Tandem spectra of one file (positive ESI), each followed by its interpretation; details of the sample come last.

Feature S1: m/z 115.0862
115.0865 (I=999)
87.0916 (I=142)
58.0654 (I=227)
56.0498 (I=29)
C5H11N2O+; most likely C5H10N2O as [M+H]+. No structure assigned. Retention time: 6.3 min.
Possible structures for C5H10N2O [M+H]+ (probability): 1,3-Dimethyl-2-imidazolidinone, CN1CCN(C)C1=O 34% | 1-methylpiperazin-2-one, CN1CCNCC1=O 7% | something else 59%
Annotated peaks: 56.0498: C3H6N+ loss of C2H5NO | 58.0654: C3H8N+ loss of C2H3NO | 87.0916: C4H11N2+ loss of CO | 115.0865: C5H11N2O+ precursor

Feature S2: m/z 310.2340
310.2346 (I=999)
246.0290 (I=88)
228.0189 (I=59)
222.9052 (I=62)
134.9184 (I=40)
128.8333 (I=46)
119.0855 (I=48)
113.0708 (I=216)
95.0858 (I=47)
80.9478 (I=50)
The ion is C16H33NNaO3+. Another ion of the same compound would help confirm this. Retention time: 6.3 min.

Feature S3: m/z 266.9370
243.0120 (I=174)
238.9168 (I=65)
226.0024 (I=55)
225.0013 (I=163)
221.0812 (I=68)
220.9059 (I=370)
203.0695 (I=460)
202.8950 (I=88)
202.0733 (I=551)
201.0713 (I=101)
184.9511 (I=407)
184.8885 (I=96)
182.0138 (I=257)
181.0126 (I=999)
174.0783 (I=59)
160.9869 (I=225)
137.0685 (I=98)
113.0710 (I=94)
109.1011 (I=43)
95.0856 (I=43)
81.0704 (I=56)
Reads as inorganic or metal-containing ion. A better scan would help confirm this. Retention time: 6.3 min.

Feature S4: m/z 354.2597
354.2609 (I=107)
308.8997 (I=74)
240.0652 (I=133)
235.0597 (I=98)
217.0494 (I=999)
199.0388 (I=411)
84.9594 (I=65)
Ion formula probably C18H37NNaO4+. Another ion of the same compound would help confirm this. Some main peaks are unassigned, so the spectrum may be mixed. Retention time: 6.3 min.

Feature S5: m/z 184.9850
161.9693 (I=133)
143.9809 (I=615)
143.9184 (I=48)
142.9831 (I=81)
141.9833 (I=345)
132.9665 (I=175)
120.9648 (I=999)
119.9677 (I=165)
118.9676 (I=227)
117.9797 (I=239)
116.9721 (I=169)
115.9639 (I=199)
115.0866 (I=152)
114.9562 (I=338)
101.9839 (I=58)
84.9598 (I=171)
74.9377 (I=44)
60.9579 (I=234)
Reads as inorganic or metal-containing ion. Retention time: 6.4 min.

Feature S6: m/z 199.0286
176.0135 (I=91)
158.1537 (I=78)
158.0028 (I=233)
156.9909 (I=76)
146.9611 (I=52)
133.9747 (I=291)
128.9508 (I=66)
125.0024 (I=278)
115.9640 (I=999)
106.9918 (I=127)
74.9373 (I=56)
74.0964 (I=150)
No confident formula. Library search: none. Retention time: 6.4 min.

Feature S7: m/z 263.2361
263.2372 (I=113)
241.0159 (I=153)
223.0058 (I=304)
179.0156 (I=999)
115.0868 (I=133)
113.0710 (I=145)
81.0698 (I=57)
The ion is C18H31O+. A better scan would help confirm this. Some main peaks are unassigned, so the spectrum may be mixed. Retention time: 6.5 min.

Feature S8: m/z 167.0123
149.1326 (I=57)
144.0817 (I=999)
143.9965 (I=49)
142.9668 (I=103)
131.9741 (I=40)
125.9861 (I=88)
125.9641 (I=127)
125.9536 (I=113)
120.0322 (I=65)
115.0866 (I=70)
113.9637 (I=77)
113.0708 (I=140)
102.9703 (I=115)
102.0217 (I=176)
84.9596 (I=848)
Reads as calcium adduct ion (CaC5H7N2O2+). Retention time: 6.6 min.

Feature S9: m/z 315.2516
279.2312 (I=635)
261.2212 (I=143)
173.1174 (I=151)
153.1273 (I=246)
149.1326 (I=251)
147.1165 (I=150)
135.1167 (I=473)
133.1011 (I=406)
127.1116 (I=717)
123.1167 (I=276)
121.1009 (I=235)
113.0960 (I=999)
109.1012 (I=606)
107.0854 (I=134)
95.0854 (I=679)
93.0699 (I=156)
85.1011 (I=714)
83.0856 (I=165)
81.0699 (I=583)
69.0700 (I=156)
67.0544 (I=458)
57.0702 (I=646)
Tentatively the lipid FA 18:1;O2 (C18H34O4, [M+H]+). Retention time: 6.6 min.
Annotated peaks: 57.0702: C4H9+ | 67.0544: C5H7+ | 69.0700: C5H9+ | 81.0699: C6H9+ | 83.0856: C6H11+ | 85.1011: C6H13+ | 93.0699: C7H9+ | 95.0854: C7H11+ | 107.0854: C8H11+ | 109.1012: C8H13+ | 113.0960: C7H13O+ | 121.1009: C9H13+ | 123.1167: C9H15+ | 127.1116: C8H15O+ | 133.1011: C10H13+ | 135.1167: C10H15+ | 147.1165: C11H15+ | 149.1326: C11H17+ | 153.1273: C10H17O+ | 173.1174: C9H17O3+ | 261.2212: C18H29O+ loss of 3 H2O | 279.2312: C18H31O2+ loss of 2 H2O

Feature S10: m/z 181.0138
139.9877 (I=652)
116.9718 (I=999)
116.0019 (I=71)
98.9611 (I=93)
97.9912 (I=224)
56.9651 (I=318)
Reads as inorganic or metal-containing ion. Retention time: 6.6 min.

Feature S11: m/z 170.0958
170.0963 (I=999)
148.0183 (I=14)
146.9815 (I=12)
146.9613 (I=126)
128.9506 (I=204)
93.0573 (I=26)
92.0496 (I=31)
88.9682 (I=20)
Ion formula probably C12H12N+. Retention time: 6.6 min.

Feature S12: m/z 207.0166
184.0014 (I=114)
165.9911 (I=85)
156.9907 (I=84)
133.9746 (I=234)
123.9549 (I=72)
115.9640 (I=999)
Reads as inorganic or metal-containing ion. Retention time: 6.6 min.

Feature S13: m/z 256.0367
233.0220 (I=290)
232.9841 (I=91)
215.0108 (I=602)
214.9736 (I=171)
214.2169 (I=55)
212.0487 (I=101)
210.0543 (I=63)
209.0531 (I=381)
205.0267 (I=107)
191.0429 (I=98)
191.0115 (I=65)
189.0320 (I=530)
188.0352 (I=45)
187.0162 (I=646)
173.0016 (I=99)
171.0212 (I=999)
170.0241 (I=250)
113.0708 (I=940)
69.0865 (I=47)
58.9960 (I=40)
Mass differences fit CO2 to 212.0487. By mass alone: 113.0708 C5H9N2O+. No confident formula. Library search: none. Retention time: 6.6 min.

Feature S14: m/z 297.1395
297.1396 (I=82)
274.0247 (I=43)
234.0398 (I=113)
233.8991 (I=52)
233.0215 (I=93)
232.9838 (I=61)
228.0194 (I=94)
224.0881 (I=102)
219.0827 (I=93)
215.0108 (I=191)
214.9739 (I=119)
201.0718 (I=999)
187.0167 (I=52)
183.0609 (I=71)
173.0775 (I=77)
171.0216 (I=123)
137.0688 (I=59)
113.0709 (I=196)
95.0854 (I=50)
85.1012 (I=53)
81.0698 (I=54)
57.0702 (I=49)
Reads as metal adduct ion. Retention time: 6.6 min.

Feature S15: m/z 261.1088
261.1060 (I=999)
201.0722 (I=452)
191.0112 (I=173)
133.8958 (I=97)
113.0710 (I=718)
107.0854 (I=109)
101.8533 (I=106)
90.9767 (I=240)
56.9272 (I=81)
By mass alone: 113.0710 C5H9N2O+, 107.0854 C8H11+. No confident formula. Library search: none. Retention time: 6.6 min.

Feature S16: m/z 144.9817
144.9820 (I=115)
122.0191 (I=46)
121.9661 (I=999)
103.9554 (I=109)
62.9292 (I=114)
Reads as inorganic or metal-containing ion. Retention time: 6.7 min.

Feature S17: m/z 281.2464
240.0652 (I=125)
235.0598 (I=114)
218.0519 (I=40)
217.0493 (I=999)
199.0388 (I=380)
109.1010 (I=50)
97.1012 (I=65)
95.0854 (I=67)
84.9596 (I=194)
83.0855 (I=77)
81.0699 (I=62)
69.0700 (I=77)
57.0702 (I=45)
The ion is C18H33O2+. Some main peaks are unassigned, so the spectrum may be mixed. Retention time: 6.7 min.

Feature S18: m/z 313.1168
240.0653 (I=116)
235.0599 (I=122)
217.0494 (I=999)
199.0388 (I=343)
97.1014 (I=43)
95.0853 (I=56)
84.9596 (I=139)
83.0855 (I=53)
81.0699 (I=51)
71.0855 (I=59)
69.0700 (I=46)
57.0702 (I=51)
Candidate ion formulas, none certain: C17H17N2O4+ (score 0.52, explains 85%). If right, neutral C17H16N2O4, [M+H]+. Assuming C17H17N2O4+: fragment formulas: 240.0653 C14H10NO3+, 217.0494 C12H9O4+, 199.0388 C12H7O3+, 95.0853 C7H11+, 83.0855 C6H11+, 81.0699 C6H9+, 71.0855 C5H11+, 69.0700 C5H9+, 57.0702 C4H9+. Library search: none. Retention time: 6.8 min.

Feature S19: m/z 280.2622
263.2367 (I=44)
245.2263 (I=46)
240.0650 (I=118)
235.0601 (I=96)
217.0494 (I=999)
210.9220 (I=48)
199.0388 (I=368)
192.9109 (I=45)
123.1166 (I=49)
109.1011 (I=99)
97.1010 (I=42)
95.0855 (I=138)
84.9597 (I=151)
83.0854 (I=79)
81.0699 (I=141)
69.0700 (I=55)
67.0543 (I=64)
The ion is C18H34NO+. Another ion of the same compound would help confirm this. Some main peaks are unassigned, so the spectrum may be mixed. Retention time: 6.8 min.

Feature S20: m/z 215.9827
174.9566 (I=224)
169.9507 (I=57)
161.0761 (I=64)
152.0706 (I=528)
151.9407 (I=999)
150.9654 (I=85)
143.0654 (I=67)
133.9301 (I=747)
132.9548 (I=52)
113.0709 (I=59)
Reads as inorganic or metal-containing ion. Retention time: 6.8 min.

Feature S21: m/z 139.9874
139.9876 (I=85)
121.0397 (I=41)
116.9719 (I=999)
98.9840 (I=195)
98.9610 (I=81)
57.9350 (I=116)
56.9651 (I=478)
Reads as inorganic or metal-containing ion. Retention time: 6.8 min.

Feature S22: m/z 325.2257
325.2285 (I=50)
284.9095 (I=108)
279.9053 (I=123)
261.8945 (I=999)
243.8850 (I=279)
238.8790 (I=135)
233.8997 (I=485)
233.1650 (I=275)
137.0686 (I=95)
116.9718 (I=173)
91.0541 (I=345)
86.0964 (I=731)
The ion is C21H29N2O+. Some main peaks are unassigned, so the spectrum may be mixed. Retention time: 6.8 min.

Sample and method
Organism: Varecia variegata
Mass spectrometer: Q Exactive
Preparation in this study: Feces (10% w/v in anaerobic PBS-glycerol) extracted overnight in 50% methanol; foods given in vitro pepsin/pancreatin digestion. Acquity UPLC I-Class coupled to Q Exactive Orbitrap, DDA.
Material: feces
Extract: 50% methanol
Method: LC-MS/MS, Q Exactive, DDA
Dataset: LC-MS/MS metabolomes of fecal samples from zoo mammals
